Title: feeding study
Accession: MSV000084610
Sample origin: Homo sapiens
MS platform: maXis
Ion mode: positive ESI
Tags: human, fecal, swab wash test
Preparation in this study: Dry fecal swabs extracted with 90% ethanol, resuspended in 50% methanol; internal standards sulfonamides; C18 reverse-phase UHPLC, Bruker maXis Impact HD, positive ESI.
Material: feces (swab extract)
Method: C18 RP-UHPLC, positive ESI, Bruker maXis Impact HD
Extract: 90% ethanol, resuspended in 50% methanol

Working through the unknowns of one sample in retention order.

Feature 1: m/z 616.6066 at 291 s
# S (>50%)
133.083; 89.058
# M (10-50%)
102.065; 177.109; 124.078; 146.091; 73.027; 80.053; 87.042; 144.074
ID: Small ions: 146.091 C5H12N3O2+, 73.027 C3H5O2+.

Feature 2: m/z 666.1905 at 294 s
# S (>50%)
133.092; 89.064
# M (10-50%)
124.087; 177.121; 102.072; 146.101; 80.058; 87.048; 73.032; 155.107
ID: Unassigned.

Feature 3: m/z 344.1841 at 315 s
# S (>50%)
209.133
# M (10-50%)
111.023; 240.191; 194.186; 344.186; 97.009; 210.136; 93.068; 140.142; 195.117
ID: Ion formula probably C20H26NO4+. The call may need more than this one scan.

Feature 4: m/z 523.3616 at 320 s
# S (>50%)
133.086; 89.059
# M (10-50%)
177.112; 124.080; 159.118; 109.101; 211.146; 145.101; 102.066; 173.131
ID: Small ions: 159.118 C12H15+, 145.101 C11H13+, 89.059 C4H9O2+. Candidate ion formulas, none certain: C30H51O7+ (86% of fragment height); C28H52NaO7+ (90% of fragment height).

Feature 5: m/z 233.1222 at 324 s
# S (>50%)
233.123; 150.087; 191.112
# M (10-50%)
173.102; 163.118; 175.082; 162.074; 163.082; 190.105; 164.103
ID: Neutral losses: C2H2O to 191.112, C2H4O2 to 173.102. Candidate ion formulas, none certain: C6H18N4NaO4+ (100% of fragment height).

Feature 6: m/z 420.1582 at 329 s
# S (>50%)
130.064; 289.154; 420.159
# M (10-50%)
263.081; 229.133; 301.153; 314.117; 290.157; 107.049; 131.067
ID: Candidate ion formulas, none certain: C20H26N3O5S+ (96% of fragment height).

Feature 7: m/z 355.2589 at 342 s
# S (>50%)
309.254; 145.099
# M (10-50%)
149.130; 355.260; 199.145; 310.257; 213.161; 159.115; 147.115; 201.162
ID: Neutral losses: CH2O2 to 309.254.

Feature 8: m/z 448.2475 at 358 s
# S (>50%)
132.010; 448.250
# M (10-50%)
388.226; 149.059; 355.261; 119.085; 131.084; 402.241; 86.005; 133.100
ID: Neutral losses: CH2O2 to 402.241, C2H4O2 to 388.226.

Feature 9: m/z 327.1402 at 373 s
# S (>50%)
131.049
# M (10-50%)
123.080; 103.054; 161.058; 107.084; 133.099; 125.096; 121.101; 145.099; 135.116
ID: Ion formula probably C14H24NaO7+. The call may need more than this one scan.

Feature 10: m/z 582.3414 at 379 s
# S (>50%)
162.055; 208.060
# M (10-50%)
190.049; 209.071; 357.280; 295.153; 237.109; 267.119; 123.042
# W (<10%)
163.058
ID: No confident match or formula.

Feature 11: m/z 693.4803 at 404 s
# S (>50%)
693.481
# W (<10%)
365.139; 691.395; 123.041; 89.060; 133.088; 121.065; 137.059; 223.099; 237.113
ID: Small ions: 89.060 C4H9O2+.

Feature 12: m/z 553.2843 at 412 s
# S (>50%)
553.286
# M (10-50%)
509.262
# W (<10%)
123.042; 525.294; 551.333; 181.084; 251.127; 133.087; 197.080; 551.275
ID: No confident match or formula.

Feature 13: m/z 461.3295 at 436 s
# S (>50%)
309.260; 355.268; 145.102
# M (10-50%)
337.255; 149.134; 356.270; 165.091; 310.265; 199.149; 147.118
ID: Small ions: 149.134 C11H17+, 145.102 C11H13+.

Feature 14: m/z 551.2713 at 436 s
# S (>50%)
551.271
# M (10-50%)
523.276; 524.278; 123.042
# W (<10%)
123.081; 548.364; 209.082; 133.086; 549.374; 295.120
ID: Neutral losses: CO to 523.276.

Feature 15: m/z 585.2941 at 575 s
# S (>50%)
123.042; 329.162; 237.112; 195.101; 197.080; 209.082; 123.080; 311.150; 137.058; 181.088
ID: Not annotated.
